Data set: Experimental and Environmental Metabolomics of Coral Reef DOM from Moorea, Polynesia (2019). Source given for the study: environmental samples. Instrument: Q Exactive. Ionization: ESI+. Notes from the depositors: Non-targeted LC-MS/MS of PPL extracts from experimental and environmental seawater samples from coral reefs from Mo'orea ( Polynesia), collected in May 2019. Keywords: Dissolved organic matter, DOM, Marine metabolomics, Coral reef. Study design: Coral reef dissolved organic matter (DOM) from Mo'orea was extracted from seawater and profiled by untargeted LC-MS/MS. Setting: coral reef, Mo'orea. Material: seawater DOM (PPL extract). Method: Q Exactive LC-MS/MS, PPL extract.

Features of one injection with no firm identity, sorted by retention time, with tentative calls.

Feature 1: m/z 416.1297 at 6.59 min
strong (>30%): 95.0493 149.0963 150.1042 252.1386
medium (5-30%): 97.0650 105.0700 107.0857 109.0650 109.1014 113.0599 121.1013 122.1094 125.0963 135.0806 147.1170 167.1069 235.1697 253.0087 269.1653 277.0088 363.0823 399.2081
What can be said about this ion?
Low-mass fragments fit 167.1069 C10H15O2+, 149.0963 C10H13O+, 147.1170 C11H15+, 135.0806 C9H11O+, 125.0963 C8H13O+, 113.0599 C6H9O2+, 109.1014 C8H13+, 109.0650 C7H9O+, 107.0857 C8H11+, 105.0700 C8H9+, 97.0650 C6H9O+, 95.0493 C6H7O+.

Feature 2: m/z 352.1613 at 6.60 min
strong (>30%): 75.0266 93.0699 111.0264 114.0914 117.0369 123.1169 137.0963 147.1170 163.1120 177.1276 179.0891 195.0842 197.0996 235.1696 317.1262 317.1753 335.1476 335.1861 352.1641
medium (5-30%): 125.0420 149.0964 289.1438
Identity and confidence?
Low-mass fragments fit 149.0964 C10H13O+, 147.1170 C11H15+, 137.0963 C9H13O+, 123.1169 C9H15+, 114.0914 C6H12NO+, 93.0699 C7H9+.

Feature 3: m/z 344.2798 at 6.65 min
strong (>30%): 156.1748 [C10H22N+] 215.1281 [C11H19O4+] 233.0941 344.2810 [C19H38NO4+ (precursor)]
medium (5-30%): 97.1013 [C7H13+] 100.1122 [C6H14N+] 107.0856 [C8H11+] 114.1278 [C7H16N+] 125.0962 [C8H13O+] 174.1854 [C10H24NO+] 250.1804 267.2069 309.1704
weak (<5%): 93.0699 [C7H9+] 99.0441 [C5H7O2+] 109.1014 [C8H13+] 111.0806 [C7H11O+] 123.0805 [C8H11O+] 137.0961 [C9H13O+] 153.0909 [C9H13O2+] 291.1595
What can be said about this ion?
Best ion formula, uncertain: C19H38NO4+.

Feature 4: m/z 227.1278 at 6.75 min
strong (>30%): 100.1121 107.0856 [C8H11+] 109.1013 [C8H13+] 135.1169 [C10H15+ (loss of C2H4O4)] 163.1119 [C11H15O+ (loss of CH2O2 + H2O)] 227.1279 [C12H19O4+ (precursor)]
medium (5-30%): 81.0701 [C6H9+] 93.0700 [C7H9+] 95.0856 [C7H11+] 99.0441 [C5H7O2+] 119.0857 [C9H11+] 121.1013 123.0806 [C8H11O+] 133.1012 [C10H13+ (loss of C2H6O4)] 145.1013 [C11H13+ (loss of CH6O4)] 151.1118 [C10H15O+ (loss of C2H4O3)] 167.1069 [C10H15O2+ (loss of C2H4O2)] 169.1225 [C10H17O2+ (loss of C2H2O2)] 181.1224 [C11H17O2+ (loss of CH2O2)] 191.1431 209.1172 [C12H17O3+ (loss of H2O)] 209.1673
Which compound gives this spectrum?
Likely formula C12H18O4 ([M+H]+, ion C12H19O4+).

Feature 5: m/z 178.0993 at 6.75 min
strong (>30%): 83.0857 [C6H11+ (loss of C2H6ClNO)] 97.1013 [C7H13+ (loss of CH4ClNO)] 178.0994 [C8H17ClNO+ (precursor)]
medium (5-30%): 81.0701 [C6H9+ (loss of C2H8ClNO)] 86.0602 [C4H8NO+ (loss of C4H9Cl)] 100.0757 [C5H10NO+ (loss of C3H7Cl)] 100.1121 [C6H14N+ (loss of C2H3ClO)] 107.0856 125.0962 142.1228 [C8H16NO+ (loss of HCl)]
weak (<5%): 79.0545 [C6H7+ (loss of C2H10ClNO)] 91.0542
Identity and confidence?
[M+H]+ of C8H16ClNO; best candidate, uncertain: 8-chlorooctanamide, NC(=O)CCCCCCCCl. Class: Fatty Acyls.
Candidates for C8H16ClNO [M+H]+, with the chance of each: 0.64 8-chlorooctanamide, NC(=O)CCCCCCCCl | 0.36 none of these

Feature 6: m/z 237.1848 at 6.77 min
strong (>30%): 93.0699 [C7H9+] 99.0441 [C5H7O2+] 105.0699 [C8H9+] 107.0856 [C8H11+] 109.0649 [C7H9O+] 109.1012 [C8H13+] 119.0856 [C9H11+] 121.1012 123.0441 [C7H7O2+] 123.0805 [C8H11O+] 123.1168 [C9H15+] 133.1012 [C10H13+] 135.1168 [C10H15+] 147.1169 [C11H15+ (loss of C4H10O2)] 159.1170 [C12H15+ (loss of C3H10O2)] 161.0962 165.1275 [C11H17O+ (loss of C4H8O)] 177.1274 [C12H17O+ (loss of C3H8O)] 179.1068 [C11H15O2+ (loss of C4H10)] 219.1381 219.1739 [C15H23O+ (loss of H2O)] 237.1861 [C15H25O2+ (precursor)]
What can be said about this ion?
Likely formula C15H24O2 ([M+H]+, ion C15H25O2+).

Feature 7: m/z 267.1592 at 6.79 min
strong (>30%): 137.0962 [C9H13O+] 249.1492 [C15H21O3+ (loss of H2O)] 250.1803
medium (5-30%): 93.0700 [C7H9+] 96.0809 99.0441 [C5H7O2+] 107.0856 [C8H11+] 109.0648 [C7H9O+] 109.1013 [C8H13+] 114.0915 119.0856 [C9H11+] 121.1012 123.0804 [C8H11O+] 133.1012 [C10H13+] 145.1013 [C11H13+] 165.0912 [C10H13O2+] 171.1169 [C13H15+ (loss of C2H8O4)] 183.1017 [C10H15O3+ (loss of C5H8O)] 189.1275 [C13H17O+ (loss of C2H6O3)] 191.1065 [C12H15O2+ (loss of C3H8O2)] 207.1381 [C13H19O2+ (loss of C2H4O2)] 231.1382 [C15H19O2+ (loss of 2 H2O)]
Annotation?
Ion formula C15H23O4+; adduct and structure open.

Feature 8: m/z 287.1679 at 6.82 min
strong (>30%): 269.1571 [C15H25O2S+ (loss of H2O)] 287.1676 [C15H27O3S+ (precursor)]
medium (5-30%): 95.0856 [C7H11+] 107.0856 [C8H11+] 109.1013 [C8H13+] 119.0857 [C9H11+] 121.1013 125.0962 [C8H13O+] 133.1013 [C10H13+] 143.1069 [C8H15O2+] 145.1014 [C11H13+] 147.1170 [C11H15+] 149.1327 [C11H17+] 159.1170 [C12H15+] 165.0735 173.1326 [C13H17+] 174.1361 175.1483 [C13H19+] 201.1639 [C15H21+ (loss of H6O3S)] 219.1747 [C15H23O+ (loss of H4O2S)] 234.1572 251.1459 [C15H23OS+ (loss of 2 H2O)]
What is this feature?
Likely formula C15H26O3S ([M+H]+, ion C15H27O3S+).

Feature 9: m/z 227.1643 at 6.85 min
strong (>30%): 100.1121 109.1013 [C8H13+]
medium (5-30%): 81.0701 [C6H9+] 85.0649 [C5H9O+] 93.0700 [C7H9+] 95.0856 [C7H11+] 97.0649 [C6H9O+] 107.0856 [C8H11+] 109.0649 [C7H9O+] 121.1012 123.0805 [C8H11O+] 123.1169 [C9H15+] 127.1118 [C8H15O+] 133.1013 [C10H13+ (loss of C3H10O3)] 135.0806 149.1326 [C11H17+ (loss of C2H6O3)] 151.1119 [C10H15O+ (loss of C3H8O2)] 170.9770 173.1327 [C13H17+ (loss of 3 H2O)] 191.1431 [C13H19O+ (loss of 2 H2O)] 209.1524 209.1693
What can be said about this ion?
Likely formula C13H22O3 ([M+H]+, ion C13H23O3+).

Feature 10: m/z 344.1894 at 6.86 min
strong (>30%): 83.0493 [C5H7O+] 198.1312 [C11H20NS+] 216.1419 [C11H22NOS+] 233.0941 262.1474 [C12H24NO3S+ (loss of C5H6O)]
medium (5-30%): 93.0700 [C7H9+] 99.0441 [C5H7O2+] 107.0855 [C8H11+] 111.0806 [C7H11O+] 112.1121 [C7H14N+] 123.0804 [C8H11O+] 133.1012 [C10H13+] 139.0755 [C8H11O2+] 153.0913 [C9H13O2+] 167.0893 [C10H15S+] 171.1015 [C9H15O3+] 174.1854 [C10H24NO+] 183.1020 [C10H15O3+] 244.1367 [C12H22NO2S+] 249.1482 [C15H21O3+ (loss of C2H9NOS)] 291.1583 309.1692
Best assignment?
Likely formula C17H29NO4S ([M+H]+, ion C17H30NO4S+). A better scan would help confirm this.

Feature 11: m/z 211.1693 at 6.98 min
strong (>30%): 105.0336 107.0856 [C8H11+] 123.1169 [C9H15+ (loss of C4H8O2)] 147.1169 [C11H15+ (loss of C2H8O2)] 149.0599 151.1119 [C10H15O+ (loss of C3H8O)] 153.0911 [C9H13O2+ (loss of C4H10)] 175.1119 193.1224 193.1588 [C13H21O+ (loss of H2O)] 211.1689 [C13H23O2+ (precursor)]
medium (5-30%): 81.0701 [C6H9+] 95.0856 [C7H11+] 105.0699 [C8H9+] 109.0649 [C7H9O+] 109.1012 [C8H13+] 119.0856 121.1013 123.0805 [C8H11O+ (loss of C5H12O)] 125.0962 [C8H13O+ (loss of C5H10O)] 133.1013 [C10H13+ (loss of C3H10O2)] 165.1275 [C11H17O+ (loss of C2H6O)]
Identity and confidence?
Likely formula C13H22O2 ([M+H]+, ion C13H23O2+).

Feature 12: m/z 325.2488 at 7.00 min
strong (>30%): 217.1049 255.1746 273.1852 290.2115 [C18H28NO2+ (loss of H2O + NH3)] 307.1734
medium (5-30%): 93.0700 [C7H9+] 95.0856 [C7H11+] 107.0857 [C8H11+] 119.0857 [C9H11+] 121.1013 133.1013 [C10H13+] 135.1169 [C10H15+] 137.0963 [C9H13O+] 147.1169 [C11H15+] 161.0962 [C11H13O+] 171.1170 [C13H15+] 175.1119 [C12H15O+] 235.1153 237.1645 272.2011 [C18H26NO+ (loss of 2 H2O + NH3)] 291.1960 325.2462 [C18H33N2O3+ (precursor)]
Annotation?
Likely formula C18H32N2O3 ([M+H]+, ion C18H33N2O3+). A better scan would help confirm this.

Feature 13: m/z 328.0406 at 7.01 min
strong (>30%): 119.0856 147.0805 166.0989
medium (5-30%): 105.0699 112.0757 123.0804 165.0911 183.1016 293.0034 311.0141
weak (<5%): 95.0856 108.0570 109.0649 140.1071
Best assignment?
Low-mass fragments fit 123.0804 C8H11O+, 119.0856 C9H11+, 112.0757 C6H10NO+, 105.0699 C8H9+. Formula candidates: C14H15ClNO4S+, score 0.42.

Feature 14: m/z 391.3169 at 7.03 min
strong (>30%): 156.1384 [C9H18NO+] 214.1802 [C12H24NO2+] 218.1751 [C11H24NO3+] 391.3168 [C20H43N2O5+ (precursor)]
medium (5-30%): 98.0965 [C6H12N+] 114.0914 [C6H12NO+] 138.1277 [C9H16N+] 149.0234 160.1333 [C8H18NO2+]
Annotation?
Best ion formula, uncertain: C20H43N2O5+. This ion alone may not settle the call.

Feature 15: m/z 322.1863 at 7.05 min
strong (>30%): 99.0441 [C5H7O2+] 107.0857 [C8H11+] 109.0647 [C7H9O+] 113.0597 [C6H9O2+] 115.0755 [C6H11O2+] 123.0805 [C8H11O+] 125.0962 [C8H13O+] 133.1013 [C10H13+] 142.1590 [C9H20N+] 157.0497 [C7H9O4+] 207.1857 229.1435 [C12H21O4+ (loss of C2H7NO3)] 259.1339 287.1293 304.1924 305.1389 305.1750
medium (5-30%): 97.0649 [C6H9O+] 101.0598 [C5H9O2+] 114.0914 [C6H12NO+] 149.0963 [C10H13O+] 287.1649
What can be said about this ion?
Best ion formula, uncertain: C14H28NO7+.

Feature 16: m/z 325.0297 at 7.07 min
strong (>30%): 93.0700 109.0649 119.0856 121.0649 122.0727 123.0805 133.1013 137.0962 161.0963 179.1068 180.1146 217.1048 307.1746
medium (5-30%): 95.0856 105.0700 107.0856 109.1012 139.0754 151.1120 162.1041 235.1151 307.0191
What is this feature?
Precursor loses H2O to 307.0191. Low-mass fragments fit 123.0805 C8H11O+, 121.0649 C8H9O+, 119.0856 C9H11+, 109.1012 C8H13+, 109.0649 C7H9O+, 107.0856 C8H11+, 105.0700 C8H9+, 95.0856 C7H11+, 93.0700 C7H9+.

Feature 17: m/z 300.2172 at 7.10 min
strong (>30%): 99.0442 [C5H7O2+] 109.0650 [C7H9O+] 111.0442 [C6H7O2+] 121.1014 159.1171 [C12H15+] 205.1227 [C13H17O2+ (loss of C3H13NO2)] 219.1385 [C14H19O2+ (loss of C2H11NO2)] 223.1335 [C13H19O3+ (loss of C3H11NO)] 237.1492 [C14H21O3+ (loss of C2H9NO)] 247.1335 265.1440 283.1542
medium (5-30%): 83.0493 [C5H7O+] 95.0856 [C7H11+] 107.0856 [C8H11+] 109.1013 [C8H13+] 123.0806 [C8H11O+] 133.1014 [C10H13+] 153.0912 [C9H13O2+] 177.1275 187.1125 [C13H15O+] 201.1277 [C14H17O+ (loss of C2H13NO3)]
Identity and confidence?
Likely formula C16H26O4 ([M+NH4]+, ion C16H30NO4+).

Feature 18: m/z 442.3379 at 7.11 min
strong (>30%): 117.0911 [C6H13O2+] 175.1331 [C9H19O3+]
medium (5-30%): 89.0599 [C4H9O2+] 99.0442 [C5H7O2+] 99.0805 [C6H11O+] 115.0755 [C6H11O2+] 233.1749 [C12H25O4+] 251.1857 [C12H27O5+] 425.3112 [C21H45O8+ (loss of NH3)]
weak (<5%): 172.1332 [C9H18NO2+]
Identity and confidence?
[M+NH4]+ of C21H44O8; probably PPG (7), CC(O)COC(C)COC(C)COC(C)COC(C)COC(C)COC(C)CO or a near isomer. Class: Organooxygen compounds.
Candidates for C21H44O8 [M+NH4]+, with the chance of each: 0.43 PPG (7), CC(O)COC(C)COC(C)COC(C)COC(C)COC(C)COC(C)CO | 0.10 OCCCOCCCOCCCOCCCOCCCOCCCOCCCO | 0.07 CC(O)COCC(C)OCC(C)OCC(C)OCC(C)OCC(C)OCC(C)O | 0.40 none of these

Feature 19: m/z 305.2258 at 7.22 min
strong (>30%): 156.1385 [C9H18NO+] 230.1576 [C12H24NOS+ (loss of C3H9NO)] 305.2256 [C15H33N2O2S+ (precursor)]
medium (5-30%): 100.0758 [C5H10NO+] 130.1592 [C8H20N+]
weak (<5%): 107.0856 [C8H11+]
Which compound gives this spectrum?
Best ion formula, uncertain: C15H33N2O2S+.

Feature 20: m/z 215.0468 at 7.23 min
strong (>30%): 175.0156 [C6H8O4P+ (loss of C3H4)] 187.0156 [C7H8O4P+ (loss of C2H4)] 215.0470 [C9H12O4P+ (precursor)]
medium (5-30%): 81.0701 [C6H9+] 91.0543 [C7H7+] 95.0492 [C6H7O+] 95.0856 [C7H11+] 96.0889 98.9842 [H4O4P+] 105.0699 [C8H9+] 107.0491 [C7H7O+] 107.0856 [C8H11+] 109.1013 115.0543 [C9H7+ (loss of H5O4P)] 117.0699 [C9H9+ (loss of H3PO4)] 119.0856 [C9H11+ (loss of HO4P)] 133.1012 157.1013 161.1326 173.0961 179.1435 205.0265
Annotation?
Likely formula C9H11O4P ([M+H]+, ion C9H12O4P+).

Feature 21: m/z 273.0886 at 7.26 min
strong (>30%): 175.0156 [C6H8O4P+ (loss of C6H10O)] 187.0156 [C7H8O4P+ (loss of C5H10O)] 215.0469 [C9H12O4P+ (loss of C3H6O)]
medium (5-30%): 98.9842 [H4O4P+] 115.0543 [C9H7+] 117.0699 [C9H9+] 205.0262 [C7H10O5P+ (loss of C5H8)]
weak (<5%): 107.0493 [C7H7O+]
Annotation?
Best ion formula, uncertain: C12H18O5P+.

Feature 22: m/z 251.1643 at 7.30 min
strong (>30%): 177.1275 [C12H17O+ (loss of C3H6O2)] 178.1309 233.1539 [C15H21O2+ (loss of H2O)]
medium (5-30%): 99.0441 [C5H7O2+] 105.0700 [C8H9+] 107.0857 [C8H11+] 109.0649 [C7H9O+] 109.1013 [C8H13+] 119.0856 [C9H11+] 121.1013 123.0805 [C8H11O+] 133.1013 [C10H13+] 135.0805 [C9H11O+] 145.1014 [C11H13+] 147.1170 [C11H15+] 151.1119 [C10H15O+] 173.1327 [C13H17+ (loss of C2H6O3)] 175.1119 [C12H15O+ (loss of C3H8O2)] 179.1067 [C11H15O2+ (loss of C4H8O)] 191.1432 [C13H19O+ (loss of C2H4O2)] 215.1434 [C15H19O+ (loss of 2 H2O)] 251.1653 [C15H23O3+ (precursor)]
Identity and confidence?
Likely formula C15H22O3 ([M+H]+, ion C15H23O3+).
